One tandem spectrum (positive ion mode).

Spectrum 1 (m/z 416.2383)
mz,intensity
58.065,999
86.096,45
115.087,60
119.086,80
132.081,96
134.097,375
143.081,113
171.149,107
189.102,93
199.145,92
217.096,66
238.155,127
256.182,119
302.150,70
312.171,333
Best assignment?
Tentatively Tentoxin, CC(C)CC1NC(=O)C(C)N(C)C(=O)CNC(=O)C(=Cc2ccccc2)N(C)C1=O or a related isomer (C22H30N4O4, [M+H]+). The selected precursor is its M+1 isotope peak. Retention time: 2.6 min.

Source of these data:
Species: Alternaria
Acquired on: Q Exactive
Preparation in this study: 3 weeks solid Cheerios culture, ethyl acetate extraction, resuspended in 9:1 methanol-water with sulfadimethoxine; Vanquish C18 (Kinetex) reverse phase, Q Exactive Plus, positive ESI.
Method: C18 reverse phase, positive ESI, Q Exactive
Time: 3 weeks
Extract: ethyl acetate
Material: fungal culture extract
Study: Chemical and Genetic Fungal Diversity
Tags: LCMS, ALTERNARIA
